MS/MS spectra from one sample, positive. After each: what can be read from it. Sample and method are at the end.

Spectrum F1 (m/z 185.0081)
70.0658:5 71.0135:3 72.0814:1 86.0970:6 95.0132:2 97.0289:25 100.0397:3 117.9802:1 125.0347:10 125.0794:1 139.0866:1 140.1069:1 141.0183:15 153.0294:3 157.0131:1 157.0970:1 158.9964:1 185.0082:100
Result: Mass differences fit CO2 to 141.0183. Low-mass fragments fit 97.0289 C5H5O2+, 95.0132 C5H3O2+, 71.0135 C3H3O2+. No formula scored well. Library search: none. Observed at 384 s.

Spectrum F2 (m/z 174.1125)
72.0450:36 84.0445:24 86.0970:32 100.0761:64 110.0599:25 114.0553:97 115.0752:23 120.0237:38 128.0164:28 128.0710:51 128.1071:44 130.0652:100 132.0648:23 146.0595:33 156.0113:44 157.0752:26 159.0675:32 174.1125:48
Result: Mass differences fit C3H6 to 132.0648, CH2O2 to 128.1071, C2H6O to 128.0710. Likely formula C8H15NO3 ([M+H]+, ion C8H16NO3+). Observed at 386 s.

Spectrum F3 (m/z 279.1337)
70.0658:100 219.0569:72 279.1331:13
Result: Tentatively prolyltyrosine, O=C(O)C(Cc1ccc(O)cc1)NC(=O)C1CCCN1 or a related isomer (C14H18N2O4, [M+H]+). Observed at 387 s.
Candidates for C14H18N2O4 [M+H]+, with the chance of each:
- prolyltyrosine, O=C(O)C(Cc1ccc(O)cc1)NC(=O)C1CCCN1 (29%)
- O=CN(C1CCCN1)C(Cc1ccc(O)cc1)C(=O)O (3%)
- none of these (68%)

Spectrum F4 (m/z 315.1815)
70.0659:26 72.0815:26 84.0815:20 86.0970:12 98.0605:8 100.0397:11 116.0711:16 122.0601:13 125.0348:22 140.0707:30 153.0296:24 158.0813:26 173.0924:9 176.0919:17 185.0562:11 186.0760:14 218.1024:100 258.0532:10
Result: Low-mass fragments fit 140.0707 C7H10NO2+, 125.0348 C5H5N2O2+, 116.0711 C5H10NO2+, 84.0815 C5H10N+, 72.0815 C4H10N+. No formula scored well. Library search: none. Observed at 387 s.

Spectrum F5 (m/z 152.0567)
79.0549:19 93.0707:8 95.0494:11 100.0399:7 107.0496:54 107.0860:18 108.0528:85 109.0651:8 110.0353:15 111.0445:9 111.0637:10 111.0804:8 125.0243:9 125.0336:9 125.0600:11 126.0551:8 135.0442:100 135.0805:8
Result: The ion is C5H6N5O+. This scan alone may not settle the call. Much of the strong signal is not assigned to this ion. Observed at 388 s.

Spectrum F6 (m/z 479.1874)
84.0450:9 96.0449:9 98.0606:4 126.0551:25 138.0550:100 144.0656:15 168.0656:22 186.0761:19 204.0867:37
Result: Likely (NAG)(NAM)-None, CC(=O)NC1C(OC2C(CO)OC(O)C(NC(C)=O)C2OC(C)C(=O)O)OC(CO)C(O)C1O or a close isomer (C19H32N2O13, [M+H-H2O]+). Observed at 389 s.
Candidates, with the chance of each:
- (NAG)(NAM)-None, CC(=O)NC1C(OC2C(CO)OC(O)C(NC(C)=O)C2OC(C)C(=O)O)OC(CO)C(O)C1O as [M+H-H2O]+ (24%)
- (NAG)(anNAM)-None, CC(=O)NC1C(OC2C3COC(O3)C(NC(C)=O)C2OC(C)C(=O)O)OC(CO)C(O)C1O as [M+H]+ (7%)
- beta-MurNAc-(1->4)-GlcpNAc, CC(=O)NC1C(O)OC(CO)C(OC2OC(CO)C(O)C(OC(C)C(=O)O)C2NC(C)=O)C1O as [M+H-H2O]+ (7%)
- CC(=O)NC1C(OC(=O)C(C)OC2C(O)C(CO)OC(O)C2NC(C)=O)OC(CO)C(O)C1O as [M+H-H2O]+ (3%)
- none of these (59%)

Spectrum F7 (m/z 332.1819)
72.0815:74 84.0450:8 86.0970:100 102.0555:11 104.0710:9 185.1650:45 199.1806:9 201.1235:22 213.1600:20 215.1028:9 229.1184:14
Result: Likely formula C14H25N3O6 ([M+H]+, ion C14H26N3O6+). Observed at 390 s.

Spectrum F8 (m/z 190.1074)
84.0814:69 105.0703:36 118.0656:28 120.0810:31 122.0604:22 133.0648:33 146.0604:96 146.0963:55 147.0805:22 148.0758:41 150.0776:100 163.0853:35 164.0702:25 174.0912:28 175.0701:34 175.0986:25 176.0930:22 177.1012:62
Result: Ion formula probably C8H16NO4+. This scan alone may not settle the call. Much of the strong signal is not assigned to this ion. Observed at 391 s.

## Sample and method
Organism: Streptomyces cattleya
Acquired on: Q Exactive
This injection: medium: R5A; extract: PBS; genotype: wild type
Study: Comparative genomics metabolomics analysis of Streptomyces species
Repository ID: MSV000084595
